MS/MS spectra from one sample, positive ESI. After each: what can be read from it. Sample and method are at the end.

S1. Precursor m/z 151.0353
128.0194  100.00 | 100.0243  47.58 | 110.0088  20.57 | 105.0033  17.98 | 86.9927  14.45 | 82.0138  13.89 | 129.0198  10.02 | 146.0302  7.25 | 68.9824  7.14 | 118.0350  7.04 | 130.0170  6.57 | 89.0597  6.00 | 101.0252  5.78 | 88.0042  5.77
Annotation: Reads as magnesium adduct ion (MgC5H7N2O2+). (p = 0.79). RT 315 s.

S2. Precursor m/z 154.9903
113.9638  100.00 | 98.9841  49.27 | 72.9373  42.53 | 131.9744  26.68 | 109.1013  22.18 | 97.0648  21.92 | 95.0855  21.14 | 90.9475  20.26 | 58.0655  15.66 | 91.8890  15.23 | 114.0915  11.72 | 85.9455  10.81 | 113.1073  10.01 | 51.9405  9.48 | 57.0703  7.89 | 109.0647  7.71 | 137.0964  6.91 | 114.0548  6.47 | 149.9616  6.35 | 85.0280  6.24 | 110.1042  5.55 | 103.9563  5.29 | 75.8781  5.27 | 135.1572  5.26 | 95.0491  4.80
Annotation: Likely inorganic or metal-containing ion. (p = 0.80). RT 317 s.

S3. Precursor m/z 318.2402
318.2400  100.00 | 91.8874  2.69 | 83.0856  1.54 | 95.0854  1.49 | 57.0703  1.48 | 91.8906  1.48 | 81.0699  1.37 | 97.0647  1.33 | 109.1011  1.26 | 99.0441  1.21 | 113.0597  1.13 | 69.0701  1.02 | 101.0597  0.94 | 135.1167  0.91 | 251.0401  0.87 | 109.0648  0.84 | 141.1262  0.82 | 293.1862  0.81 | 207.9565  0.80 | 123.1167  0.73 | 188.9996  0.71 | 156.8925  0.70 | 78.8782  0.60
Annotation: Composition C18H33NNaO2+; not identified further. This ion alone may not settle the call. (p = 0.95). RT 317 s.
Assigned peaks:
  m/z 57.0703 C4H9+
  m/z 69.0701 C5H9+
  m/z 81.0699 C6H9+
  m/z 83.0856 C6H11+
  m/z 95.0854 C7H11+
  m/z 97.0647 C6H9O+
  m/z 99.0441 C5H7O2+
  m/z 101.0597 C5H9O2+
  m/z 109.0648 C7H9O+
  m/z 109.1011 C8H13+
  m/z 113.0597 C6H9O2+
  m/z 123.1167 C9H15+ (C9H18NNaO2 lost)
  m/z 135.1167 C10H15+ (C8H18NNaO2 lost)
  m/z 318.2400 C18H33NNaO2+ (precursor)

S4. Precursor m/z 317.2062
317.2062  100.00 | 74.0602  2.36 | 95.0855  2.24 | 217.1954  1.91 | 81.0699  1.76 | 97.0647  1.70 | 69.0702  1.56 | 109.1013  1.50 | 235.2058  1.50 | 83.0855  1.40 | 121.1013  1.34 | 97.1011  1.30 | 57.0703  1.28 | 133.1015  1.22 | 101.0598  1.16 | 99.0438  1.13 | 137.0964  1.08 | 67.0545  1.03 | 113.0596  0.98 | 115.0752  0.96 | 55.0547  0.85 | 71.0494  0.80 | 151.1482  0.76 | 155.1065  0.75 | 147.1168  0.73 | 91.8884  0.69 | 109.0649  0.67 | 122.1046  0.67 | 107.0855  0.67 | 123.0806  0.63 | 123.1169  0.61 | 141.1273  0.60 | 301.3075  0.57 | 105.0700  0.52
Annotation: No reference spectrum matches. No formula scored well. Low-mass fragments fit 155.1065 C9H15O2+, 151.1482 C11H19+, 147.1168 C11H15+, 141.1273 C9H17O+, 137.0964 C9H13O+, 133.1015 C10H13+, 123.1169 C9H15+, 123.0806 C8H11O+, 121.1013 C9H13+, 115.0752 C6H11O2+, 113.0596 C6H9O2+, 109.1013 C8H13+, 109.0649 C7H9O+, 107.0855 C8H11+, 105.0700 C8H9+, 101.0598 C5H9O2+, 99.0438 C5H7O2+, 97.1011 C7H13+, 97.0647 C6H9O+, 95.0855 C7H11+, 83.0855 C6H11+, 81.0699 C6H9+, 74.0602 C3H8NO+, 71.0494 C4H7O+, 69.0702 C5H9+, 67.0545 C5H7+, 57.0703 C4H9+, 55.0547 C4H7+. RT 320 s.

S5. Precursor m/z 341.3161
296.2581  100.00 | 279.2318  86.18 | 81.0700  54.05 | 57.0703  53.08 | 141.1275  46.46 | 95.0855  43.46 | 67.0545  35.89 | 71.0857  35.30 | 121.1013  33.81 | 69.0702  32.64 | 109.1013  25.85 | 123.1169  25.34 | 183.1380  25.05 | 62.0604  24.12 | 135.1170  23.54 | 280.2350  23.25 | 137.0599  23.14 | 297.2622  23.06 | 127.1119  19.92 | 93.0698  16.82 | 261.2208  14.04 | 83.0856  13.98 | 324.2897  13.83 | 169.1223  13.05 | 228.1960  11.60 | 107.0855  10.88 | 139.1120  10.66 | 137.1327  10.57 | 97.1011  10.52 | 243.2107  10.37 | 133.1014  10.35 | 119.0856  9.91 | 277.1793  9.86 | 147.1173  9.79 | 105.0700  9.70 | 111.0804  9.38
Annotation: Ion formula probably C20H41N2O2+. This scan alone may not settle the call. (p = 0.70). RT 322 s.
Candidates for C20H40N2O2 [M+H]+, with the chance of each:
  CC(C)CCC(CC(=O)NCCCN(C)C)C1CCOC(C)(C)C1 (0.27)
  CC(C)CCC1(CC(=O)NCCCN(C)C)CCOC(C(C)C)C1 (0.03)
  none of these (0.70)
Assigned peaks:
  m/z 57.0703 C4H9+
  m/z 62.0604 C2H8NO+
  m/z 67.0545 C5H7+
  m/z 69.0702 C5H9+
  m/z 71.0857 C5H11+
  m/z 81.0700 C6H9+
  m/z 83.0856 C6H11+
  m/z 93.0698 C7H9+
  m/z 95.0855 C7H11+
  m/z 97.1011 C7H13+
  m/z 105.0700 C8H9+
  m/z 107.0855 C8H11+
  m/z 109.1013 C8H13+
  m/z 111.0804 C7H11O+
  m/z 119.0856 C9H11+
  m/z 121.1013 C9H13+
  m/z 123.1169 C9H15+
  m/z 127.1119 C8H15O+
  m/z 133.1014 C10H13+
  m/z 135.1170 C10H15+
  m/z 137.0599 C8H9O2+
  m/z 137.1327 C10H17+
  m/z 139.1120 C9H15O+
  m/z 141.1275 C9H17O+
  m/z 147.1173 C11H15+ (C9H26N2O2 lost)
  m/z 169.1223 C10H17O2+ (C10H24N2 lost)
  m/z 183.1380 C11H19O2+ (C9H22N2 lost)
  m/z 228.1960 C13H26NO2+ (C7H15N lost)
  m/z 296.2581 C18H34NO2+ (C2H7N lost)
  m/z 324.2897 C20H38NO2+ (NH3 lost)

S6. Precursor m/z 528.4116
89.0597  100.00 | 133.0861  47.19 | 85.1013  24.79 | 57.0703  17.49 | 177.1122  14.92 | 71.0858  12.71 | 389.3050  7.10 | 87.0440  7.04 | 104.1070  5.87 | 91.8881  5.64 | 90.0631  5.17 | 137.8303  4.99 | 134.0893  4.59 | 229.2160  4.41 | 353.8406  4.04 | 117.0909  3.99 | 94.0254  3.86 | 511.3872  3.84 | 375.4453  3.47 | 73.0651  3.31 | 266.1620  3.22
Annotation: [M+NH4]+ of C26H54O9; a weak lead is CCCCCCCCCCOCCOCCOCCOCCOCCOCCOCCOCCO or something close to it. Class: Organooxygen compounds. (p = 0.70). RT 323 s.
Candidates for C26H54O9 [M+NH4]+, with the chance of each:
  CCCCCCCCCCOCCOCCOCCOCCOCCOCCOCCOCCO (0.70)
  none of these (0.30)
Assigned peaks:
  m/z 57.0703 C4H9+
  m/z 71.0858 C5H11+
  m/z 85.1013 C6H13+
  m/z 87.0440 C4H7O2+
  m/z 89.0597 C4H9O2+
  m/z 133.0861 C6H13O3+
  m/z 177.1122 C8H17O4+
  m/z 229.2160 C14H29O2+

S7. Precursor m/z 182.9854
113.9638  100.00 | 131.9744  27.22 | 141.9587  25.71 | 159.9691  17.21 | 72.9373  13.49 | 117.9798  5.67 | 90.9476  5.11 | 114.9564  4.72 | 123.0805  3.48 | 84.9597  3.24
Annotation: Likely inorganic or metal-containing ion. (p = 0.80). RT 323 s.

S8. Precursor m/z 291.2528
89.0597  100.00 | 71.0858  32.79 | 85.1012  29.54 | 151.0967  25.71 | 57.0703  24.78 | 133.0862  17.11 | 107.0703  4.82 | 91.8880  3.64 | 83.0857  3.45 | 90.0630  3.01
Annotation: [M+H]+ of C16H34O4; a weak lead is 2-[2-(2-decoxyethoxy)ethoxy]ethanol, CCCCCCCCCCOCCOCCOCCO or something close to it. Class: Organooxygen compounds. (p = 0.54). RT 326 s.
Candidates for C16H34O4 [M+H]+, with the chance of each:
  2-[2-(2-decoxyethoxy)ethoxy]ethanol, CCCCCCCCCCOCCOCCOCCO (0.54)
  2-[2-(2-decan-2-yloxyethoxy)ethoxy]ethanol, CCCCCCCCC(C)OCCOCCOCCO (0.04)
  none of these (0.42)
Assigned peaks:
  m/z 57.0703 C4H9+
  m/z 71.0858 C5H11+
  m/z 85.1012 C6H13+
  m/z 107.0703 C4H11O3+ (C12H24O lost)
  m/z 151.0967 C6H15O4+ (C10H20 lost)

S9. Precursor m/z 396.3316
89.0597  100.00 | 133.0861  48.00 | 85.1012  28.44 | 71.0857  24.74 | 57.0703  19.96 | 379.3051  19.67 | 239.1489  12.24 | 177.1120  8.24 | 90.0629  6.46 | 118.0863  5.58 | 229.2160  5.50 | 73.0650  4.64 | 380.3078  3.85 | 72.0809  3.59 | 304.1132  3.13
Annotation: [M+NH4]+ of C20H42O6; a weak lead is 2-[2-[2-[2-(2-decoxyethoxy)ethoxy]ethoxy]ethoxy]ethanol, CCCCCCCCCCOCCOCCOCCOCCOCCO or something close to it. Class: Organooxygen compounds. (p = 0.52). RT 327 s.
Candidates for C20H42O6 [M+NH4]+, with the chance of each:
  2-[2-[2-[2-(2-decoxyethoxy)ethoxy]ethoxy]ethoxy]ethanol, CCCCCCCCCCOCCOCCOCCOCCOCCO (0.52)
  CCCCC(C)CCCCOCCOCCOCCOCCOCCO (0.06)
  CCCCCCC(C)CCOCCOCCOCCOCCOCCO (0.05)
  CC(C)CCCCCCCOCCOCCOCCOCCOCCO (0.04)
  CCCCCC(C)CCCOCCOCCOCCOCCOCCO (0.04)
  none of these (0.29)
Assigned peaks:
  m/z 57.0703 C4H9+
  m/z 71.0857 C5H11+
  m/z 73.0650 C4H9O+
  m/z 85.1012 C6H13+
  m/z 89.0597 C4H9O2+
  m/z 133.0861 C6H13O3+
  m/z 177.1120 C8H17O4+
  m/z 239.1489 C10H23O6+ (C10H23N lost)
  m/z 379.3051 C20H43O6+ (NH3 lost)

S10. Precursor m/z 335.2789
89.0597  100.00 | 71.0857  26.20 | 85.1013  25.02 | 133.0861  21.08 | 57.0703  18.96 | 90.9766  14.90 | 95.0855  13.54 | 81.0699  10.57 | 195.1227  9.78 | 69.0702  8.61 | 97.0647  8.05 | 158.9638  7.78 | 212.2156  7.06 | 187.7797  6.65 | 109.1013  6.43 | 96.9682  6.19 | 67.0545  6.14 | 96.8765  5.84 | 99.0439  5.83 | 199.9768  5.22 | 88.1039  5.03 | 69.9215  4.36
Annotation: [M+H]+ of C18H38O5; a weak lead is 2-[2-[2-(2-decoxyethoxy)ethoxy]ethoxy]ethanol, CCCCCCCCCCOCCOCCOCCOCCO or something close to it. Class: Organooxygen compounds. (p = 0.65). RT 329 s.
Candidates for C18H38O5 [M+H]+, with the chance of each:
  2-[2-[2-(2-decoxyethoxy)ethoxy]ethoxy]ethanol, CCCCCCCCCCOCCOCCOCCOCCO (0.65)
  none of these (0.35)
Assigned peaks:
  m/z 57.0703 C4H9+
  m/z 67.0545 C5H7+
  m/z 69.0702 C5H9+
  m/z 71.0857 C5H11+
  m/z 81.0699 C6H9+
  m/z 85.1013 C6H13+
  m/z 95.0855 C7H11+
  m/z 97.0647 C6H9O+
  m/z 99.0439 C5H7O2+
  m/z 109.1013 C8H13+
  m/z 195.1227 C8H19O5+ (C10H20 lost)

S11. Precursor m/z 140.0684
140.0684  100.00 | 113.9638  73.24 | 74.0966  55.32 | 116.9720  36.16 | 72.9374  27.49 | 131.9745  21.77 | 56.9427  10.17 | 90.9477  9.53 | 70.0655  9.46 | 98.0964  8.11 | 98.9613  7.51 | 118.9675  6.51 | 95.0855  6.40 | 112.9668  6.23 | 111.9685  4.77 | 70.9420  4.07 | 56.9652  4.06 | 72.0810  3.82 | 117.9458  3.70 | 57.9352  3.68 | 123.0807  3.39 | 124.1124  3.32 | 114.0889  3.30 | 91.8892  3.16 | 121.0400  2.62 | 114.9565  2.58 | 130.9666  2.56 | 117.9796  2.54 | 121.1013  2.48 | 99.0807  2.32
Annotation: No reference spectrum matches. No formula scored well. Low-mass fragments fit 72.0810 C4H10N+, 70.0655 C4H8N+. RT 329 s.

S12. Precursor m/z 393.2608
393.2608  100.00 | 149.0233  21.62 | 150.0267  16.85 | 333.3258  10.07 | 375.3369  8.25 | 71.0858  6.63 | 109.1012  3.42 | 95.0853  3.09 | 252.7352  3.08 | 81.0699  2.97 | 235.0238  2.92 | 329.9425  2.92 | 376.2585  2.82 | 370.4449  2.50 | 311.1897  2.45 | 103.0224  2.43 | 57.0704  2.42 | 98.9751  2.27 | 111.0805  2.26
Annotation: Ion formula probably C21H38NaO5+. This ion alone may not settle the call. RT 330 s.

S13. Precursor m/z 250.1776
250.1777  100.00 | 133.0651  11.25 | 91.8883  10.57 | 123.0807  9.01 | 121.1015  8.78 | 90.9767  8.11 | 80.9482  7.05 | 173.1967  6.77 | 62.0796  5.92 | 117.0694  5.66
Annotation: Composition C13H25NNaO2+; not identified further. This ion alone may not settle the call. RT 331 s.

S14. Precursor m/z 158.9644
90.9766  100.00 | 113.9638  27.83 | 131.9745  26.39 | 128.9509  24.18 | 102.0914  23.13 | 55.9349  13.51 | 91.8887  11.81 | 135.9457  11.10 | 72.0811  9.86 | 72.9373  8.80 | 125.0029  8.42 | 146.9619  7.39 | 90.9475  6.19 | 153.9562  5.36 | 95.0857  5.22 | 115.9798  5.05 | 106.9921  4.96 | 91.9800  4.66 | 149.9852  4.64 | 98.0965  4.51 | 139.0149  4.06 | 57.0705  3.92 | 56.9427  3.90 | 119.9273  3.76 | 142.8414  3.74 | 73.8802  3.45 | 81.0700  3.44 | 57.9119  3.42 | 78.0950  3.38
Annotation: Likely inorganic or metal-containing ion. (p = 0.80). RT 332 s.

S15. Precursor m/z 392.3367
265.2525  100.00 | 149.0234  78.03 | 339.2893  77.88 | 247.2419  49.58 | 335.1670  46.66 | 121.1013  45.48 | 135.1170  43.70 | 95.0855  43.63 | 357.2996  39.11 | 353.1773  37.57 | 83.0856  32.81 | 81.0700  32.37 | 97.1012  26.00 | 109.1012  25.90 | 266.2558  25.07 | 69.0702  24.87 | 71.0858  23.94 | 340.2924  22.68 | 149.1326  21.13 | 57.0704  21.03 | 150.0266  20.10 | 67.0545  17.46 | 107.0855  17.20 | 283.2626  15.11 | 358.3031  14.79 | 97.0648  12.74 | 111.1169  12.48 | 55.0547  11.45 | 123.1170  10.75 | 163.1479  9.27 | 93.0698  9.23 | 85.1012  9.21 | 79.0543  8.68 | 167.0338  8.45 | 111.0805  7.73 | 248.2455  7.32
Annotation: Probably MG 18:0;O, C21H42O5, as [M+NH4]+. (p = 0.90). RT 335 s.
Assigned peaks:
  m/z 55.0547 C4H7+
  m/z 57.0704 C4H9+
  m/z 67.0545 C5H7+
  m/z 69.0702 C5H9+
  m/z 71.0858 C5H11+
  m/z 79.0543 C6H7+
  m/z 81.0700 C6H9+
  m/z 83.0856 C6H11+
  m/z 85.1012 C6H13+
  m/z 93.0698 C7H9+
  m/z 95.0855 C7H11+
  m/z 97.0648 C6H9O+
  m/z 97.1012 C7H13+
  m/z 107.0855 C8H11+
  m/z 109.1012 C8H13+
  m/z 111.0805 C7H11O+
  m/z 111.1169 C8H15+
  m/z 121.1013 C9H13+
  m/z 123.1170 C9H15+
  m/z 135.1170 C10H15+
  m/z 149.1326 C11H17+
  m/z 163.1479 C12H19+
  m/z 247.2419 C18H31+ (C3H15NO5 lost)
  m/z 265.2525 C18H33O+ (C3H13NO4 lost)
  m/z 283.2626 C18H35O2+ (C3H11NO3 lost)
  m/z 339.2893 C21H39O3+ (2 H2O + NH3 lost)
  m/z 357.2996 C21H41O4+ (H2O + NH3 lost)

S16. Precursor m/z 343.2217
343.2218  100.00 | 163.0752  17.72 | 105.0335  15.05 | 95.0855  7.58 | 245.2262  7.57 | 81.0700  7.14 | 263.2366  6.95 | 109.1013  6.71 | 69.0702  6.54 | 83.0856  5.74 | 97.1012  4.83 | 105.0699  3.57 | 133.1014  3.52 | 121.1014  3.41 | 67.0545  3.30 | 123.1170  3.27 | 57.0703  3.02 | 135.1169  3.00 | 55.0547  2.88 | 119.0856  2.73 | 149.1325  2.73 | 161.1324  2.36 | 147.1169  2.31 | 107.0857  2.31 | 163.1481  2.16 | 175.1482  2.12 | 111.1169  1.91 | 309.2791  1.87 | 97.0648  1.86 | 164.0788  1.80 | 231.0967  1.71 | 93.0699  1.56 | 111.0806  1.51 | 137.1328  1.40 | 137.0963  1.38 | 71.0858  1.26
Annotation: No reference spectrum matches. Candidate ion formulas, none certain: C17H31N2O5+, score 0.12. Low-mass fragments fit 163.1481 C12H19+, 161.1324 C12H17+, 149.1325 C11H17+, 147.1169 C11H15+, 137.1328 C10H17+, 137.0963 C9H13O+, 135.1169 C10H15+, 133.1014 C10H13+, 123.1170 C9H15+, 121.1014 C9H13+, 119.0856 C9H11+, 111.1169 C8H15+, 111.0806 C7H11O+, 109.1013 C8H13+, 107.0857 C8H11+, 105.0699 C8H9+, 97.1012 C7H13+, 97.0648 C6H9O+, 95.0855 C7H11+, 93.0699 C7H9+, 83.0856 C6H11+, 81.0700 C6H9+, 71.0858 C5H11+, 69.0702 C5H9+, 67.0545 C5H7+, 57.0703 C4H9+, 55.0547 C4H7+. RT 335 s.

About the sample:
Organism: Homo sapiens
Instrument: Q Exactive
Method: positive mode, Q Exactive
Clinical group: schizophrenia
Material: stool
Project: Schizophrenia and aging study
Keywords: Metabolomics, Stool, LC/MS
Repository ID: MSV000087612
